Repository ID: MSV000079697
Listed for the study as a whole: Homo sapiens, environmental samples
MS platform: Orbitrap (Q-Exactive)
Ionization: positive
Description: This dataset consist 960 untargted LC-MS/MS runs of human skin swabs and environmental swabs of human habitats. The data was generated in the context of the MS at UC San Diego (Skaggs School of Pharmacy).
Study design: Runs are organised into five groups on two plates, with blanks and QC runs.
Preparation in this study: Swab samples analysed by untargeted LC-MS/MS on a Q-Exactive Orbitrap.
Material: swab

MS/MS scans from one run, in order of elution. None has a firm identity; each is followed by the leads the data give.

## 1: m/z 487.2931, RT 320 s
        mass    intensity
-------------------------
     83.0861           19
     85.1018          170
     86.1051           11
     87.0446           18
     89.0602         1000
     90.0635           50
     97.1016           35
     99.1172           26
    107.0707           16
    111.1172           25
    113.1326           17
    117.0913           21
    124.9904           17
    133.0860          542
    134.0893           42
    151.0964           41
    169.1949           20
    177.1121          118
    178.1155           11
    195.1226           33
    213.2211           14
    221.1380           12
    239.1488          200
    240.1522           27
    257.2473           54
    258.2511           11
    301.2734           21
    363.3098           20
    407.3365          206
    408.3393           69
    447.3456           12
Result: Tentatively C12-alkyl-5-ethoxy-sulfate, CCCCCCCCCCCCOCCOCCOCCOCCOCCOS(=O)(=O)O or a related isomer (C22H46O9S, [M+H]+). Class: Organic sulfuric acids and derivatives.
Structure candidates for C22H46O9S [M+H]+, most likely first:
  C12-alkyl-5-ethoxy-sulfate, CCCCCCCCCCCCOCCOCCOCCOCCOCCOS(=O)(=O)O 0.62
  not listed 0.38

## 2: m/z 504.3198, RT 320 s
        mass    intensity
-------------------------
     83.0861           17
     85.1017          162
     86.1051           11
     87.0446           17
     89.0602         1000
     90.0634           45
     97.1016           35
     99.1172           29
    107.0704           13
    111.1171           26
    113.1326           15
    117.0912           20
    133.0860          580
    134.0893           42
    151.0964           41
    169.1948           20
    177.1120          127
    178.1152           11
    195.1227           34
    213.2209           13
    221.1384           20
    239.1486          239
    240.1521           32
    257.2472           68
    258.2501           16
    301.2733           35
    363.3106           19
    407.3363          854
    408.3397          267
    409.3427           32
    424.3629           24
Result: Assigned ions: 407.3363 C22H47O6+, 239.1486 C10H23O6+, 89.0602 C4H9O2+, 85.1017 C6H13+. Likely C12-alkyl-5-ethoxy-sulfate, CCCCCCCCCCCCOCCOCCOCCOCCOCCOS(=O)(=O)O or a close isomer (C22H46O9S, [M+NH4]+). Class: Organic sulfuric acids and derivatives.
Structure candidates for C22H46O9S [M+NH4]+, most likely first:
  C12-alkyl-5-ethoxy-sulfate, CCCCCCCCCCCCOCCOCCOCCOCCOCCOS(=O)(=O)O 0.74
  not listed 0.26

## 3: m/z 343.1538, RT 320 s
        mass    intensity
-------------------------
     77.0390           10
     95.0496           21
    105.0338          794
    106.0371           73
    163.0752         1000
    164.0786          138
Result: Fragment formulas: 163.0752 C10H11O2+, 105.0338 C7H5O+. Tentatively Di(propylene glycol) dibenzoate, CC(COCC(C)OC(=O)c1ccccc1)OC(=O)c1ccccc1 (C20H22O5, [M+H]+). Class: Benzene and substituted derivatives.
Structure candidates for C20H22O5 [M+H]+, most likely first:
  Di(propylene glycol) dibenzoate, CC(COCC(C)OC(=O)c1ccccc1)OC(=O)c1ccccc1 0.61
  2-(2-benzoyloxypropoxy)propyl benzoate, CC(COC(=O)c1ccccc1)OCC(C)OC(=O)c1ccccc1 0.11
  3-(3-benzoyloxypropoxy)propyl benzoate, O=C(OCCCOCCCOC(=O)c1ccccc1)c1ccccc1 0.10
  2-(1-benzoyloxypropan-2-yloxy)propyl benzoate, CC(COC(=O)c1ccccc1)OC(C)COC(=O)c1ccccc1 0.09
  not listed 0.09

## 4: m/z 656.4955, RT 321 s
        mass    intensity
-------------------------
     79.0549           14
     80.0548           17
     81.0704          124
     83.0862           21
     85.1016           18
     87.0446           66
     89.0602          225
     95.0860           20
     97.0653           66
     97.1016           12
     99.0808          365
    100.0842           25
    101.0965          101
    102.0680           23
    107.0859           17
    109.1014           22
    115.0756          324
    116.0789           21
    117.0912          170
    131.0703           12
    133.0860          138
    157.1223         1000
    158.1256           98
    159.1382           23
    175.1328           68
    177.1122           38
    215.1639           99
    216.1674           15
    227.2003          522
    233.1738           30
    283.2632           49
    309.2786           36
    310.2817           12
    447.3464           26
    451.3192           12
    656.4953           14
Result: Likely formula C33H66O11 ([M+NH4]+, ion C33H70NO11+). Class: Organooxygen compounds.
Structure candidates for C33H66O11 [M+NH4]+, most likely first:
  C=CCOCC(C)OCC(C)OCC(C)OCC(C)OCC(C)OCC(C)OCC(C)OCC(C)OCC(C)OCC(C)O (in silico) 0.15
  C=CCOC(C)COC(C)COC(C)COC(C)COC(C)COC(C)COC(C)COC(C)COC(C)COC(C)CO (in silico) 0.05
  not listed 0.80

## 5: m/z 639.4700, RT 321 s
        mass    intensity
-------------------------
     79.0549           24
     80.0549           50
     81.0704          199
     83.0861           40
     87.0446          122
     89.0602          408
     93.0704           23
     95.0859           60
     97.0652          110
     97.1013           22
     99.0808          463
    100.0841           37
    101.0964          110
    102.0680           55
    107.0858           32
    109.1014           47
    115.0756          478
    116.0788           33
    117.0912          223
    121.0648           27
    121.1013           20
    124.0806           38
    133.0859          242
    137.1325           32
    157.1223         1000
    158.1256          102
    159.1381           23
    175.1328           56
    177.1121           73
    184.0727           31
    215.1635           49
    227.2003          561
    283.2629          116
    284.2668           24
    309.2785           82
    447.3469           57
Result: Tentative formulas, best first: C33H67O11+ (score 0.21, explains 91%); C32H68N2O8P+ (score 0.11, explains 94%). By mass alone: 157.1223 C9H17O2+, 115.0756 C6H11O2+, 99.0808 C6H11O+.

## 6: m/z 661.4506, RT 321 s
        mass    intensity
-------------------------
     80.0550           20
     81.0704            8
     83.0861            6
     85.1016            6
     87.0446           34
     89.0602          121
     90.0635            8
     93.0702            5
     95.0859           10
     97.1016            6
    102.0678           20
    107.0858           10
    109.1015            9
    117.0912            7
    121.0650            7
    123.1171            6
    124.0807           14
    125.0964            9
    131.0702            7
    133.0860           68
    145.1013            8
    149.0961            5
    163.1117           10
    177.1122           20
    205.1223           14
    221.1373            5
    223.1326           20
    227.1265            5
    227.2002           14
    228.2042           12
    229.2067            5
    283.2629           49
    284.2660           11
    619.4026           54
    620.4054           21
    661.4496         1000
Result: Likely formula C33H66O11 ([M+Na]+, ion C33H66NaO11+). A better scan would help confirm this.
Structure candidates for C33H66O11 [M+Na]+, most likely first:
  CCCCCCCCCCCC(=O)OCCOCCOCCOCCOCCOCCOCCOCCOCCOC(C)C 0.39
  not listed 0.61

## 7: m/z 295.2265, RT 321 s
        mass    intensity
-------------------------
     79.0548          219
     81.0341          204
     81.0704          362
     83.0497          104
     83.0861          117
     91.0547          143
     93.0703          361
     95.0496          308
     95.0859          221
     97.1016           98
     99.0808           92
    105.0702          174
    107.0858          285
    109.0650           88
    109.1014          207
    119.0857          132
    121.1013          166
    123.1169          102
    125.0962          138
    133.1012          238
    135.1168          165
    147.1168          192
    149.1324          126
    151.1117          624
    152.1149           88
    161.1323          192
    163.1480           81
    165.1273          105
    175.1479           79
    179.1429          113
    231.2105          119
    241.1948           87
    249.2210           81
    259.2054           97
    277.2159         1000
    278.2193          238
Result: Peaks explained: 277.2159 C18H29O2+, 151.1117 C10H15O+, 107.0858 C8H11+, 95.0496 C6H7O+, 93.0703 C7H9+, 81.0704 C6H9+. Tentatively the lipid FA 18:3;O (C18H30O3, [M+H]+).

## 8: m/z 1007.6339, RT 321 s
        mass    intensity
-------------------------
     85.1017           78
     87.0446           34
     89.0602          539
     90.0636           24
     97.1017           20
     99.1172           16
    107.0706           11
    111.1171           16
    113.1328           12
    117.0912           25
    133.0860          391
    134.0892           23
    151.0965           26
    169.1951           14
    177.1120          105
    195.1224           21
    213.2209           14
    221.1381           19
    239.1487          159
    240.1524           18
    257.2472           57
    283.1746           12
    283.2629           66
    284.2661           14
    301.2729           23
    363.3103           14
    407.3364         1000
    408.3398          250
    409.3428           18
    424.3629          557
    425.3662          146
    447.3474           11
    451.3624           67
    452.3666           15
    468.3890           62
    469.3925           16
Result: By mass alone: 89.0602 C4H9O2+, 85.1017 C6H13+. Possible markers: 89.0602 (polyethylene glycol unit).

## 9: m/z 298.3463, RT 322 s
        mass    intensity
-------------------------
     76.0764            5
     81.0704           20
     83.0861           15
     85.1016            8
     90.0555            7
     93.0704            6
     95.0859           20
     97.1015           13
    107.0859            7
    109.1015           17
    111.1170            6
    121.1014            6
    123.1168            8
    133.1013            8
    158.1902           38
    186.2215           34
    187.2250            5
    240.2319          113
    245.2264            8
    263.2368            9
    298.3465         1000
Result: Ion formula probably C20H44N+.

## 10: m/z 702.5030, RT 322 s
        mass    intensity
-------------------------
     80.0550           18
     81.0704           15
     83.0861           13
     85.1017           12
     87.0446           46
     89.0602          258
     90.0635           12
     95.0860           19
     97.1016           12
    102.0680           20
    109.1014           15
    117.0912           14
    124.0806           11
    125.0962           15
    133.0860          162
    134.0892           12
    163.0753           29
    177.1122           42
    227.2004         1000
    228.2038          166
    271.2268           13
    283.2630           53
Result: Likely CCCCCCCCCCCC(=O)OCCOCCOCCOCCOCCOCCOCCOCCOCCOCCOCCO or a close isomer (C34H68O13, [M+NH4]+). Class: Fatty Acyls.
Structure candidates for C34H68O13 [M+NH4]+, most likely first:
  CCCCCCCCCCCC(=O)OCCOCCOCCOCCOCCOCCOCCOCCOCCOCCOCCO 0.74
  not listed 0.26

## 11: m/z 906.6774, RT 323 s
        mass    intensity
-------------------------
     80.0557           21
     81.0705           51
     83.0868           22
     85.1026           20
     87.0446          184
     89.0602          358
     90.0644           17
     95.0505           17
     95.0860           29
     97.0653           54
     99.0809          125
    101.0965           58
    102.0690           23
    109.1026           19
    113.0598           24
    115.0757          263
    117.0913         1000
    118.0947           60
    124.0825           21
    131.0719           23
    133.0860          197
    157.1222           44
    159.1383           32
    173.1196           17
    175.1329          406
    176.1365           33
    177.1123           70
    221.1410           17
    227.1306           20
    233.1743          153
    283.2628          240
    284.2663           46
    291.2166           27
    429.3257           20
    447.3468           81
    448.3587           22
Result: By mass alone: 117.0913 C6H13O2+, 115.0757 C6H11O2+, 89.0602 C4H9O2+. Possible markers: 89.0602 (polyethylene glycol unit).

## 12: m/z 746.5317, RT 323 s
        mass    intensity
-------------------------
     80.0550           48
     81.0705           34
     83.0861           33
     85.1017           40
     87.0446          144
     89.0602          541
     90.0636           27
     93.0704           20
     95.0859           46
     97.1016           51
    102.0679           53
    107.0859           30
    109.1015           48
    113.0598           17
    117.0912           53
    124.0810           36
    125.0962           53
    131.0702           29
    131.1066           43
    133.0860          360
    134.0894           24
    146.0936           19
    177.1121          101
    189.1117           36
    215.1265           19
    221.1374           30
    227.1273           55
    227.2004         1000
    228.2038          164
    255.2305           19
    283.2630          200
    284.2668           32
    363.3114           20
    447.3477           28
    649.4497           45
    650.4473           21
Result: Tentative formulas, best first: C40H77NO9P+ (score 0.52, explains 88%). The first would be C40H76NO9P as [M+H]+. By mass alone: 117.0912 C6H13O2+, 89.0602 C4H9O2+, 87.0446 C4H7O2+. Possible markers: 89.0602 (polyethylene glycol unit).

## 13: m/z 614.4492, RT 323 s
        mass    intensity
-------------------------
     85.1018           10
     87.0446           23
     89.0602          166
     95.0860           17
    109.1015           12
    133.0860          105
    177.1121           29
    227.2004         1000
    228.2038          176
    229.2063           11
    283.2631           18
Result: Tentatively CCCCCCCCCCCC(=O)OCCOCCOCCOCCOCCOCCOCCOCCOCCO or a related isomer (C30H60O11, [M+NH4]+). Class: Fatty Acyls.
Structure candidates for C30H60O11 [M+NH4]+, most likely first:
  CCCCCCCCCCCC(=O)OCCOCCOCCOCCOCCOCCOCCOCCOCCO 0.62
  not listed 0.38

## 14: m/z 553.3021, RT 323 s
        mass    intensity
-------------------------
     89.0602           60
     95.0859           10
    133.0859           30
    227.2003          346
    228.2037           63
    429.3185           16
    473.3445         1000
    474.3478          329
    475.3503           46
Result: Peaks explained: 473.3445 C24H50NaO7+, 227.2003 C14H27O2+, 89.0602 C4H9O2+. Tentatively CCCCCCCCCCCCOCCOCCOCCOCCOCCOCCOS(=O)(=O)O or a related isomer (C24H50O10S, [M+Na]+). Class: Organic sulfuric acids and derivatives.
Structure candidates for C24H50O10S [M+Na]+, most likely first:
  CCCCCCCCCCCCOCCOCCOCCOCCOCCOCCOS(=O)(=O)O 0.67
  not listed 0.33

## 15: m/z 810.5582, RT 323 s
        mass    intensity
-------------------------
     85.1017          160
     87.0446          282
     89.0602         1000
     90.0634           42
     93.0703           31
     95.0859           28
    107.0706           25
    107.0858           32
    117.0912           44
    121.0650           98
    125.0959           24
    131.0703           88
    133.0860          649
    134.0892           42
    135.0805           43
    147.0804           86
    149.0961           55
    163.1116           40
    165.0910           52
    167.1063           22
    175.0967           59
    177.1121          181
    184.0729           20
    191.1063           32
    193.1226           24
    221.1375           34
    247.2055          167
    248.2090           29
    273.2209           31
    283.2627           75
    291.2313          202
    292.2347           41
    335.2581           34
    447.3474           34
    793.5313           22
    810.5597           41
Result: Tentatively CCCCCCCCCc1ccc(OCCOCCOCCOCCOCCOCCOCCOCCOCCOCCOCCOCCOCCO)cc1 or a related isomer (C41H76O14, [M+NH4]+). Class: Phenol ethers.
Structure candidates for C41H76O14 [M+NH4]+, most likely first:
  CCCCCCCCCc1ccc(OCCOCCOCCOCCOCCOCCOCCOCCOCCOCCOCCOCCOCCO)cc1 0.23
  CCCCCCC(C)(C)c1ccc(OCCOCCOCCOCCOCCOCCOCCOCCOCCOCCOCCOCCOCCO)cc1 0.05
  CCC(C)CCC(CC)c1ccc(OCCOCCOCCOCCOCCOCCOCCOCCOCCOCCOCCOCCOCCO)cc1 0.05
  CCCCCC(C)(CC)c1ccc(OCCOCCOCCOCCOCCOCCOCCOCCOCCOCCOCCOCCOCCO)cc1 0.03
  not listed 0.64
